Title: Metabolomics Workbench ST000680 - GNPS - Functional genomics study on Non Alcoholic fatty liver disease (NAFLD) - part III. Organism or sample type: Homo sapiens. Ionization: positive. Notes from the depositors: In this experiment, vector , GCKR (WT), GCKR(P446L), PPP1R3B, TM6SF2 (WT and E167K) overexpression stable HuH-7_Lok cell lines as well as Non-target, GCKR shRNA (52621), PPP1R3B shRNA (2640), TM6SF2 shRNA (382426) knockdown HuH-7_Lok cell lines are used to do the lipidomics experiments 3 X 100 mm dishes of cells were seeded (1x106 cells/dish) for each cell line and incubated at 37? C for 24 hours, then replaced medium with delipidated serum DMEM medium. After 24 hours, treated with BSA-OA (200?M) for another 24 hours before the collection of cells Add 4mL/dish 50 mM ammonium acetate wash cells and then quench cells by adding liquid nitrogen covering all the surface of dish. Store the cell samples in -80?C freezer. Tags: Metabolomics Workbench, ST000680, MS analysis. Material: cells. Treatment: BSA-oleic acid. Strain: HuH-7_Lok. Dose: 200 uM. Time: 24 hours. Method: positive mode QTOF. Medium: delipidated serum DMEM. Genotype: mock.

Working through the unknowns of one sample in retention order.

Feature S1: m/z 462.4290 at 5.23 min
109.102:6 C8H13+
123.116:7 C9H15+
135.116:9 C10H15+
149.132:10 C11H17+
163.148:6 C12H19+
341.015:9
427.393:39 C30H51O+ loss of H2O + NH3
429.090:7
445.108:9
462.427:100 C30H56NO2+ precursor
Ion formula probably C30H56NO2+. (p = 0.65)

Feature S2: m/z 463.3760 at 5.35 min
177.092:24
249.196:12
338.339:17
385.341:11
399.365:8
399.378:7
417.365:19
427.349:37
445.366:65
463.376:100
Ion formula probably C29H51O4+. A better scan would help confirm this.

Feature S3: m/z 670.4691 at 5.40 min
119.086:17 C9H11+
519.364:4 C31H51O6+ loss of C9H13NO
653.439:100 C40H61O7+ loss of NH3
670.465:51 C40H64NO7+ precursor
Likely formula C40H60O7 ([M+NH4]+, ion C40H64NO7+). (p = 0.79).
Candidates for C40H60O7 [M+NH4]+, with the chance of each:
  CCCCCCCCCCCCCCCCCC(=O)OCC(O)C1OC(c2ccc(C)cc2)OC2COC(c3ccc(C)cc3)OC21, p=0.30
  CCCCCCCCCCCCCCCCCC(=O)OCC(O)C1OC(c2ccc(C)c(C)c2)OC2COC(c3ccccc3)OC21 (in silico), p=0.03
  CCCCCCCCCCCCCCCC(=O)OCC(O)C1OC(c2ccc(CC)cc2)OC2COC(c3ccc(CC)cc3)OC21 (in silico), p=0.03
  not listed, p=0.64

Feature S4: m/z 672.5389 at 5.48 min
236.237:27 C16H30N+
264.268:14 C18H34N+
474.464:12 C32H60NO+ loss of C6H14O7
492.476:48 C32H62NO2+ loss of C6H12O6
510.485:6 C32H64NO3+ loss of C6H10O5
654.529:100 C38H72NO7+ loss of H2O
672.536:53 C38H74NO8+ precursor
Likely the lipid HexCer 32:1;O2 (C38H73NO8, [M+H]+). (p = 0.78)

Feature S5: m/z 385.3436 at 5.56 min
95.083:6
145.099:7
159.117:6 C12H15+
187.148:6 C14H19+ loss of C13H26O
213.162:7
227.181:6 C17H23+ loss of C10H22O
293.177:19
294.183:16
367.334:64 C27H43+ loss of H2O
385.344:100 C27H45O+ precursor
The ion is C27H45O+. A better scan would help confirm this. (p = 0.96)

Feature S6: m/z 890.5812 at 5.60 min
327.290:4 C20H39O3+
385.272:20
391.321:24 C25H43O3+
613.517:100 C40H69O4+
855.553:4
873.548:27 C46H82O13P+ loss of NH3
890.578:31 C46H85NO13P+ precursor
Ion formula probably C46H85NO13P+. A better scan would help confirm this. (p = 0.68)

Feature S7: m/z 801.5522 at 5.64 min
203.143:7 C14H19O+
219.174:100 C15H23O+
728.464:8 C44H62N3O6+ loss of C4H11N
784.526:38 C48H70N3O6+ loss of NH3
801.552:59 C48H73N4O6+ precursor
[M+NH4]+ of C48H69N3O6; best candidate, uncertain: Irganox 3114, CC(C)(C)c1cc(Cn2c(=O)n(Cc3cc(C(C)(C)C)c(O)c(C(C)(C)C)c3)c(=O)n(Cc3cc(C(C)(C)C)c(O)c(C(C)(C)C)c3)c2=O)cc(C(C)(C)C)c1O. (p = 0.66).
Candidates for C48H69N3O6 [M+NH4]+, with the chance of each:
  Irganox 3114, CC(C)(C)c1cc(Cn2c(=O)n(Cc3cc(C(C)(C)C)c(O)c(C(C)(C)C)c3)c(=O)n(Cc3cc(C(C)(C)C)c(O)c(C(C)(C)C)c3)c2=O)cc(C(C)(C)C)c1O, p=0.66
  not listed, p=0.34

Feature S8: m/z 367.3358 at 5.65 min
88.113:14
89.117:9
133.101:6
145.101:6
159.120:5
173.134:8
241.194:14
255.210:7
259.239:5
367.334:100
The ion is C27H43+.

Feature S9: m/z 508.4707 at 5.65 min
236.238:6 C16H30N+
250.250:5
262.253:61 C18H32N+
280.263:9 C18H34NO+
472.457:9
490.462:100 C32H60NO2+ loss of H2O
508.474:29 C32H62NO3+ precursor
Tentatively the lipid Cer 32:2;O2 (C32H61NO3, [M+H]+). (p = 0.67)

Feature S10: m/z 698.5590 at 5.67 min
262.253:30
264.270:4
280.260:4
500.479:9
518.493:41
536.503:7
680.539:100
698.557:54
The ion is C40H76NO8+.

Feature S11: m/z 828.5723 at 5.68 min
184.073:21 C5H15NO4P+
339.289:100 C21H39O3+
375.289:63 C24H39O3+
476.308:6
574.286:5
639.529:4
768.485:8
793.536:12 C45H78O9P+ loss of H2O + NH3
810.592:22
811.549:43 C45H80O10P+ loss of NH3
Tentatively the lipid PS 39:3 (C45H82NO10P, [M+H]+). (p = 0.61)

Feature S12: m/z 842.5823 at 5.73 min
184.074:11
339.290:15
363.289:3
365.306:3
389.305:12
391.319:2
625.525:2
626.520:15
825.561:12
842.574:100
Mass differences fit NH3 to 825.561.

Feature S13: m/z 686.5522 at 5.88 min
184.073:4
238.252:3
250.253:39 C17H32N+
268.265:5 C17H34NO+
488.483:12 C33H62NO+ loss of C6H14O7
490.497:4
506.492:46 C33H64NO2+ loss of C6H12O6
524.509:6
668.547:100 C39H74NO7+ loss of H2O
686.562:81 C39H76NO8+ precursor
Tentatively the lipid HexCer 33:1;O2 (C39H75NO8, [M+H]+). (p = 0.57)

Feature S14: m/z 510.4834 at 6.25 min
224.236:5 C15H30N+
236.236:53
254.250:7
264.269:16 C18H34N+
474.463:7
492.476:100 C32H62NO2+ loss of H2O
510.489:15 C32H64NO3+ precursor
Tentatively the lipid Cer 32:1;O2 (C32H63NO3, [M+H]+). (p = 0.65)

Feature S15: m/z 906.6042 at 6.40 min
341.305:6 C21H41O3+
629.549:100 C41H73O4+
889.580:14 C47H86O13P+ loss of NH3
906.607:12 C47H89NO13P+ precursor
Tentatively the lipid PI 38:3 (C47H85O13P, [M+NH4]+). (p = 0.50)

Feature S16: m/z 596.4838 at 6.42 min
165.092:5
207.100:24
225.111:26 C12H17O4+
291.160:9 C17H23O4+
309.169:30 C17H25O5+
477.394:6 C30H53O4+ loss of C5H13NO2
533.463:11
561.450:37 C35H61O5+ loss of H2O + NH3
579.461:41 C35H63O6+ loss of NH3
596.488:100 C35H66NO6+ precursor
Ion formula probably C35H66NO6+. (p = 0.66)

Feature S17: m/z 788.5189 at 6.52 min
164.008:2 C2H8NNaO4P+
184.073:13
185.075:4
186.078:4
603.534:14
625.508:1
647.502:20
665.499:1
745.476:13 C41H71NaO8P+ loss of C2H5N
788.520:100 C43H76NNaO8P+ precursor
Ion formula probably C43H76NNaO8P+. (p = 0.66)

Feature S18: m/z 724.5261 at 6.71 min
203.180:2 C15H23+
266.283:2 C18H36N+
269.227:1
279.270:2 C19H35O+
361.273:37 C23H37O3+
364.261:21
484.283:3 C25H43NO6P+
583.510:12 C39H67O3+ loss of C2H8NO4P
706.513:2 C41H73NO6P+ loss of H2O
724.528:100 C41H75NO7P+ precursor
Tentatively the lipid PE O-36:5 (C41H74NO7P, [M+H]+). (p = 0.59)

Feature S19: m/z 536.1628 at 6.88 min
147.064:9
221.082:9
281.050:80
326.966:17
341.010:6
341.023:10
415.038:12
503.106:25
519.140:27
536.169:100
Likely siloxane background ion. (p = 0.95)

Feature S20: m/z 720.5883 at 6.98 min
184.073:22 C5H15NO4P+
577.518:2 C37H69O4+ loss of C3H14NO3P
578.522:2
579.523:23
720.587:100 C40H83NO7P+ precursor
Likely formula C40H82NO7P ([M+H]+, ion C40H83NO7P+). Class: Glycerophospholipids. (p = 0.84)

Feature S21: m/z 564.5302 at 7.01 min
250.252:3
262.252:47 C18H32N+
264.269:16 C18H34N+
280.264:5 C18H34NO+
516.517:4
528.515:9 C36H66NO+ loss of 2 H2O
546.524:100 C36H68NO2+ loss of H2O
564.535:20 C36H70NO3+ precursor
Tentatively the lipid Cer 36:2;O2 (C36H69NO3, [M+H]+). (p = 0.58)

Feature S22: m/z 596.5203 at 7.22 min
297.244:4 C18H33O3+
299.257:15 C18H35O3+
311.258:50 C19H35O3+
325.274:48 C20H37O3+
337.271:9
339.292:10 C21H39O3+
533.452:12
561.483:100
579.497:13 C36H67O5+ loss of NH3
596.525:63 C36H70NO5+ precursor
The ion is C36H70NO5+. (p = 1.00)

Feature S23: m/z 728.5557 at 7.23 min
339.288:42 C21H39O3+
390.275:21 C20H41NO4P+
462.300:3 C23H45NO6P+
587.539:14 C39H71O3+ loss of C2H8NO4P
728.557:100 C41H79NO7P+ precursor
Tentatively the lipid PE O-36:3 (C41H78NO7P, [M+H]+). (p = 0.56)

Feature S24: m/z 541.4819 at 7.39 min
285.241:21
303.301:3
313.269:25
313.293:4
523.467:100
Ion formula probably C33H65O5+. This ion alone may not settle the call.

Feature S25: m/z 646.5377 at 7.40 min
299.264:6
311.256:15 C19H35O3+
313.276:8
325.273:27 C20H37O3+
337.275:11 C21H37O3+
339.292:8 C24H37N+•
361.266:6
611.502:32 C40H67O4+ loss of H2O + NH3
629.510:25 C40H69O5+ loss of NH3
646.542:100 C40H72NO5+ precursor
Ion formula probably C40H72NO5+. (p = 0.82)

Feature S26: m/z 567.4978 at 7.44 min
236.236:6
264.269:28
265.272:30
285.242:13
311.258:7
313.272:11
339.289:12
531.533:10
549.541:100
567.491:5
The ion is C35H67O5+. Some main peaks are unassigned, so the spectrum may be mixed.

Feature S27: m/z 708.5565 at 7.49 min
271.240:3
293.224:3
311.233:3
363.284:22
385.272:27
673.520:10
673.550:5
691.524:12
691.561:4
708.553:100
Ion formula probably C45H74NO5+. A better scan would help confirm this.

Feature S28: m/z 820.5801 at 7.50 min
184.073:9 C5H15NO4P+
549.487:4 C35H65O4+
635.587:8
637.555:7
640.612:4
657.595:5
679.560:100
761.539:11 C44H76NO7P+•
761.577:4
762.594:59 C46H83O6P+•
Ion formula probably C47H83NO8P+. Class: Glycerophospholipids. (p = 0.88)

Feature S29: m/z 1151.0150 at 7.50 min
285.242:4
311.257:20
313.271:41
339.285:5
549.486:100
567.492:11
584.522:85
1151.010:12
The ion is C70H136NO10+. This ion alone may not settle the call. Some main peaks are unassigned, so the spectrum may be mixed.

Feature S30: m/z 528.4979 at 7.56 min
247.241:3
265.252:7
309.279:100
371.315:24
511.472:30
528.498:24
Likely formula C32H62O4 ([M+NH4]+, ion C32H66NO4+). Some main peaks are unassigned, so the spectrum may be mixed.

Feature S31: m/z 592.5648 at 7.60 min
250.246:3
262.252:41 C18H32N+
264.270:5 C18H34N+
280.265:5 C18H34NO+
290.282:5 C20H36N+
544.541:4
556.545:11 C38H70NO+ loss of 2 H2O
574.554:100 C38H72NO2+ loss of H2O
592.566:29 C38H74NO3+ precursor
Tentatively the lipid Cer 38:2;O2 (C38H73NO3, [M+H]+). (p = 0.59)

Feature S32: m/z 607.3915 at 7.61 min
327.076:4
383.138:8 C22H24O4P+
439.201:21 C26H32O4P+ loss of C12H24
495.266:53 C30H40O4P+ loss of C8H16
551.327:45 C34H48O4P+ loss of C4H8
607.391:100 C38H56O4P+ precursor
Likely formula C38H55O4P ([M+H]+, ion C38H56O4P+). (p = 0.72).
Candidates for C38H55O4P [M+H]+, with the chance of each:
  CC(C)(C)c1ccc(OP(=O)(Oc2ccc(C(C)(C)C)cc2C(C)(C)C)Oc2ccc(C(C)(C)C)cc2C(C)(C)C)cc1 (in silico), p=0.12
  (2-tert-butylphenyl) bis(2,4-ditert-butylphenyl) phosphate, CC(C)(C)c1ccc(OP(=O)(Oc2ccccc2C(C)(C)C)Oc2ccc(C(C)(C)C)cc2C(C)(C)C)c(C(C)(C)C)c1, p=0.04
  CC(C)(C)CC(C)(C)c1ccc(OP(=O)(Oc2ccc(C(C)(C)C)cc2)Oc2ccc(C(C)(C)CC(C)(C)C)cc2)cc1 (in silico), p=0.03
  not listed, p=0.81

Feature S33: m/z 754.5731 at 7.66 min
271.242:2 C20H31+
307.301:2 C21H39O+
335.259:3 C21H35O3+
363.290:30 C23H39O3+
392.291:19 C20H43NO4P+
420.330:2
486.296:3 C25H45NO6P+
613.551:10
736.559:2 C43H79NO6P+ loss of H2O
754.571:100 C43H81NO7P+ precursor
Tentatively the lipid PE O-38:4 (C43H80NO7P, [M+H]+). (p = 0.59)

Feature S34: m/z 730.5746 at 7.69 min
294.316:1 C20H40N+
307.298:2 C21H39O+
311.257:9 C19H35O3+
339.289:35 C21H39O3+
392.292:18 C20H43NO4P+
420.322:6 C22H47NO4P+
462.298:2 C23H45NO6P+
589.553:12 C39H73O3+ loss of C2H8NO4P
712.567:2 C41H79NO6P+ loss of H2O
730.572:100 C41H81NO7P+ precursor
Tentatively the lipid PE O-36:2 (C41H80NO7P, [M+H]+). (p = 0.54)
